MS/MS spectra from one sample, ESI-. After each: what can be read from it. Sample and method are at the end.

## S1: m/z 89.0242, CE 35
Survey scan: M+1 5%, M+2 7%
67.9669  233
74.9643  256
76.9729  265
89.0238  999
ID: Tentative composition C3H5O3-. This scan alone may not settle the call. Eluted at 357 s.

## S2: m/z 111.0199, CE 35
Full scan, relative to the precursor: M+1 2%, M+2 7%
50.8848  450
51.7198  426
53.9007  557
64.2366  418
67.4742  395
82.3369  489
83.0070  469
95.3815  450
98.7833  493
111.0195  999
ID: Likely inorganic or metal-containing ion. This scan alone may not settle the call. (p = 0.78). Eluted at 357 s.

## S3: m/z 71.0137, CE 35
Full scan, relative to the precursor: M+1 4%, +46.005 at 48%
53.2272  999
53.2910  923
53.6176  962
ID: The ion is C3H3O2-. Possibly formed in the source. Much of the strong signal is not assigned to this ion. Eluted at 357 s.

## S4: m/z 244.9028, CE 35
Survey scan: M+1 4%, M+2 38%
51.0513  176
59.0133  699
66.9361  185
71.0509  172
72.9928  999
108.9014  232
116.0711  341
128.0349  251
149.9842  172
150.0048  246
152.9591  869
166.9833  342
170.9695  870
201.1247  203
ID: Unknown. Eluted at 357 s.

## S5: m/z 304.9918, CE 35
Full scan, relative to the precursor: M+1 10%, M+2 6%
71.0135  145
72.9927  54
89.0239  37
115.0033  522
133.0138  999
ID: Tentative formulas, best first: C6H10O12P- (score 0.84, explains 90%). The first would be C6H11O12P as [M-H]-. If C6H10O12P-: fragment formulas: 133.0138 C4H5O5-, 115.0033 C4H3O4-, 72.9927 C2HO3-, 71.0135 C3H3O2-. Eluted at 358 s.

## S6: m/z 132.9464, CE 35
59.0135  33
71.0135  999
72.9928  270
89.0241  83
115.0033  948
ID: Tentative composition CH3Cl2O3-. Another ion of the same compound would help confirm this. Much of the strong signal is not assigned to this ion. The spectrum may be mixed. Eluted at 359 s.

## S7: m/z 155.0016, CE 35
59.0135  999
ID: Tentative composition C3H7O5S-. The call may need more than this one scan. (p = 0.84). Eluted at 359 s.
Annotated peaks: m/z 59.0135 C2H3O2- loss of CH4O3S
Structure candidates for C3H8O5S [M-H]-, most likely first: 0.45 LLQ, O=S(=O)(O)CC(O)CO; 0.03 2,2-dihydroxypropane-1-sulfonic acid, CC(O)(O)CS(=O)(=O)O; 0.52 something else

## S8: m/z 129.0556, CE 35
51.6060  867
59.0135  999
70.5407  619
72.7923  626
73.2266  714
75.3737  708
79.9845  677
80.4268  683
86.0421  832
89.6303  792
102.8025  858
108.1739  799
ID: The ion is C6H9O3-. Much of the strong signal is not assigned to this ion. The spectrum may be mixed. Eluted at 359 s.

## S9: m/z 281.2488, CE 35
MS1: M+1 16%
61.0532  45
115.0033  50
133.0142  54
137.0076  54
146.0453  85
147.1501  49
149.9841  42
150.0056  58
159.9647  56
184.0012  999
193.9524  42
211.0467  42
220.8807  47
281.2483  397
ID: Tentative composition C18H33O2-. This scan alone may not settle the call. Much of the strong signal is not assigned to this ion. Eluted at 359 s.

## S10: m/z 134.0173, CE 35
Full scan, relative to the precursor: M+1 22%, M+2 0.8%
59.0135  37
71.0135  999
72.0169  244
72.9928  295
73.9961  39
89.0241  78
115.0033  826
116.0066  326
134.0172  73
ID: Likely Malic acid, O=C(O)CC(O)C(=O)O (C4H6O5, [M-H]-). What was isolated is the M+1 isotope of that ion. (p = 0.77). Eluted at 360 s.

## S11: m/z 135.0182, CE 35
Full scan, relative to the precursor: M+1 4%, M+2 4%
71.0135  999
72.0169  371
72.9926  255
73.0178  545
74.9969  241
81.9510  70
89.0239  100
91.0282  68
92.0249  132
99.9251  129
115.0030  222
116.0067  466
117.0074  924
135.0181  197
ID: Mass differences fit H2O to 117.0074, C2H4O2 to 74.9969. Eluted at 360 s.

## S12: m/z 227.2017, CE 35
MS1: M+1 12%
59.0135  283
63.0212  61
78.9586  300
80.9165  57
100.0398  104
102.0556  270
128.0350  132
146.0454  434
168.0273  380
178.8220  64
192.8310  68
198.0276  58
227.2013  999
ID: Ion C14H27O2-, likely [M-H]- of C14H28O2; structure open. Much of the strong signal is not assigned to this ion. Eluted at 360 s.

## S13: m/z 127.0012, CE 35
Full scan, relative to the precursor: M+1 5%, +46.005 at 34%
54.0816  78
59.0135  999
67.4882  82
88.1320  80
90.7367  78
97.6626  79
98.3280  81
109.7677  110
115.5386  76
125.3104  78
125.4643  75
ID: Tentative composition C3H4NaO4-. Another ion of the same compound would help confirm this. (p = 0.88). Eluted at 361 s.
Annotated peaks: m/z 59.0135 C2H3O2- loss of CHNaO2

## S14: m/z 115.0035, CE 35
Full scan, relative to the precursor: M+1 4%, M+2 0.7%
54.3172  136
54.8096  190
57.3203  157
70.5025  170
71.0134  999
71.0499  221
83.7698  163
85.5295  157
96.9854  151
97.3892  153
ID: Ion C4H3O4-, likely [M-H]- of C4H4O4; structure open. Much of the strong signal is not assigned to this ion. Eluted at 361 s.

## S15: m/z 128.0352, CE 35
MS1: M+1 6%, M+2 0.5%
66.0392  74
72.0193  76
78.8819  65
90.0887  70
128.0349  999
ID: The ion is C5H6NO3-. Eluted at 361 s.

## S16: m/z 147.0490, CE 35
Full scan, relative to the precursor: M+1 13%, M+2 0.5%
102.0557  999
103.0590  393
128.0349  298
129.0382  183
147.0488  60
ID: Likely glutamic acid, NC(CCC(=O)O)C(=O)O (C5H9NO4, [M-H]-). What was isolated is the M+1 isotope of that ion. (p = 0.77). Eluted at 362 s.

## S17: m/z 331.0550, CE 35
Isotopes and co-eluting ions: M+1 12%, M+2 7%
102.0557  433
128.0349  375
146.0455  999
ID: Tentative composition C8H16N2O10P-. Another ion of the same compound would help confirm this. (p = 0.60). Eluted at 362 s.
Annotated peaks: m/z 146.0455 C5H8NO4- loss of C3H8NO6P; m/z 128.0349 C5H6NO3-; m/z 102.0557 C4H8NO2-

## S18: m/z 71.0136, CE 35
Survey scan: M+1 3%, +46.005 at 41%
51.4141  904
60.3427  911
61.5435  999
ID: The ion is C3H3O2-. Possibly formed in the source. Much of the strong signal is not assigned to this ion. Eluted at 362 s.

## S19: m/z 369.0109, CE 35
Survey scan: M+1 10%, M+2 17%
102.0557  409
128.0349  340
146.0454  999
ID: Not annotated. Eluted at 362 s.

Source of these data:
Sample origin: Vibrio cholerae
MS platform: Thermo Fusion Orbitrap
Study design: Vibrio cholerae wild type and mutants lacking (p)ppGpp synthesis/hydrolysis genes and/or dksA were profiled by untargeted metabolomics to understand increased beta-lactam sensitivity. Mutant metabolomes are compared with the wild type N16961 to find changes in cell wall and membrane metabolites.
Strain: N16961 background
Method: hilic neg
Material: bacterial cells
Run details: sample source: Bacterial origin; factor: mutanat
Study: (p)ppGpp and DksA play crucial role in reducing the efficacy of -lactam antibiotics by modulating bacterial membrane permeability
